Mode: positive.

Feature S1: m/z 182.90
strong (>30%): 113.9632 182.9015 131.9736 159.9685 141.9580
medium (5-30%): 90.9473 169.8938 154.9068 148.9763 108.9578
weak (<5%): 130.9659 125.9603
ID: Likely inorganic or metal-containing ion. (p = 0.80). Eluted at 36 s.

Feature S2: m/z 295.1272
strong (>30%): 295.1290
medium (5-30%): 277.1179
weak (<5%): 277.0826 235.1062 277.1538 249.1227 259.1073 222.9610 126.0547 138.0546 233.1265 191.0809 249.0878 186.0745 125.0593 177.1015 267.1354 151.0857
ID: By mass alone: 151.0857 C8H11N2O+, 138.0546 C7H8NO2+, 126.0547 C6H8NO2+, 125.0593 C7H9O2+. Formula: undetermined. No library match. Eluted at 45 s.

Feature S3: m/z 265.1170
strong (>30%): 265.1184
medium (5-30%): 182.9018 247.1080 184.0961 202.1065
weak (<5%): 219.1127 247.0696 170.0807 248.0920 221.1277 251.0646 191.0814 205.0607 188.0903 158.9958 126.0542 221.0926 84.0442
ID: By mass alone: 170.0807 C8H12NO3+, 126.0542 C6H8NO2+, 84.0442 C4H6NO+. Formula: undetermined. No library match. Eluted at 47 s.

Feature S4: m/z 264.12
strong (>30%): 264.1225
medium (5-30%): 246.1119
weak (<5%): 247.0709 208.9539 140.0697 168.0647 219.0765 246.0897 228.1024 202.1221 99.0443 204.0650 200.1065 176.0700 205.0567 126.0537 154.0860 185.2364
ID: By mass alone: 168.0647 C8H10NO3+, 154.0860 C8H12NO2+, 140.0697 C7H10NO2+, 99.0443 C5H7O2+. Formula: undetermined. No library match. Eluted at 47 s.

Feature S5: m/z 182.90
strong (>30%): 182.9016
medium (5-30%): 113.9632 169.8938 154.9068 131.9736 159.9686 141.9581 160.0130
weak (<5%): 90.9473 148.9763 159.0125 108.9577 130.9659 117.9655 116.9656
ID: Likely inorganic or metal-containing ion. (p = 0.80). Eluted at 48 s.

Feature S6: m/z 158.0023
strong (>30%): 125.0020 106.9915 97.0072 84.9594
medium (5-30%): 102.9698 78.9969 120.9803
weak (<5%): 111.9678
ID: Likely calcium adduct ion: CaC6H4N3+. (p = 0.67). Eluted at 51 s.

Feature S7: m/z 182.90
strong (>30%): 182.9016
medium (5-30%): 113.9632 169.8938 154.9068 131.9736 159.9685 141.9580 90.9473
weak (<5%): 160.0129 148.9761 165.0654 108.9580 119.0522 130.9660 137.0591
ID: Likely inorganic or metal-containing ion. (p = 0.80). Eluted at 54 s.

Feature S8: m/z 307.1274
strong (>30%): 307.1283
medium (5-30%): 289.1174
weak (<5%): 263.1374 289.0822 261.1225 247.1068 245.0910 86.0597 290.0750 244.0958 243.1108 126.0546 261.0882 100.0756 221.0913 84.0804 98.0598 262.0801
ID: By mass alone: 126.0546 C6H8NO2+, 100.0756 C5H10NO+, 98.0598 C5H8NO+, 86.0597 C4H8NO+, 84.0804 C5H10N+. Formula: undetermined. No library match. Eluted at 54 s.

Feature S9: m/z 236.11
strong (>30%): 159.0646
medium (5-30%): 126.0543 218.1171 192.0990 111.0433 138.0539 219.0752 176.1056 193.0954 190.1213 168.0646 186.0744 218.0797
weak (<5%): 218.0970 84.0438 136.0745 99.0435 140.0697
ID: Formula: undetermined. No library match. Eluted at 56 s.

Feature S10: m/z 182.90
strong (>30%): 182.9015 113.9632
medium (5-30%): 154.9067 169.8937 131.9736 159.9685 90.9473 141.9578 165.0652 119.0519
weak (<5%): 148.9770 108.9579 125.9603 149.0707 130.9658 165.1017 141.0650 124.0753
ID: Likely inorganic or metal-containing ion. (p = 0.80). Eluted at 60 s.

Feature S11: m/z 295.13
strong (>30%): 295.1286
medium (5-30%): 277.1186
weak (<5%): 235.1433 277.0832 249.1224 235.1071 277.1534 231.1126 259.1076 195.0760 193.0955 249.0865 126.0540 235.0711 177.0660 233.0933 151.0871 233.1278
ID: Formula: undetermined. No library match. Eluted at 63 s.

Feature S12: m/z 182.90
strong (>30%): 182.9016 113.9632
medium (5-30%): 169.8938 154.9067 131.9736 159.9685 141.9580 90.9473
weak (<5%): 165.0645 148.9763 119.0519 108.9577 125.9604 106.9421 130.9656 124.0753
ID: Likely inorganic or metal-containing ion. (p = 0.80). Eluted at 66 s.

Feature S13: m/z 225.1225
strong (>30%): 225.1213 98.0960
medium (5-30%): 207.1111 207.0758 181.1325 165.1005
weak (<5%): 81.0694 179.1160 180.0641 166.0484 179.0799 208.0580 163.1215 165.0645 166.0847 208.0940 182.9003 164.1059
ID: By mass alone: 98.0960 C6H12N+, 81.0694 C6H9+. Formula: undetermined. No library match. Eluted at 67 s.

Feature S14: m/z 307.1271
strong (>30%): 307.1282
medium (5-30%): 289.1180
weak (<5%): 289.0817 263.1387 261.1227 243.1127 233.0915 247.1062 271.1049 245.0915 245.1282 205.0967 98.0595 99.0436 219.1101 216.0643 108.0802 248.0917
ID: By mass alone: 108.0802 C7H10N+, 99.0436 C5H7O2+, 98.0595 C5H8NO+. Formula: undetermined. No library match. Eluted at 68 s.

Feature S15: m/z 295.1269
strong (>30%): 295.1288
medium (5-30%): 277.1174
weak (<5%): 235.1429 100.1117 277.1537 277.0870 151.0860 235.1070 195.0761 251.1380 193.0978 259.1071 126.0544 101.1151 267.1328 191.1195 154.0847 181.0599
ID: By mass alone: 151.0860 C8H11N2O+, 126.0544 C6H8NO2+, 100.1117 C6H14N+. Formula: undetermined. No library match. Eluted at 70 s.

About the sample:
Source given for the study: environmental samples
MS platform: Q Exactive
Setting: Amazon rain-forest soil
Material: soil dissolved organic matter
Extract: solid phase extraction (PPL), methanol
Method: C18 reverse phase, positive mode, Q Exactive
Project: Soil DOM
Accession: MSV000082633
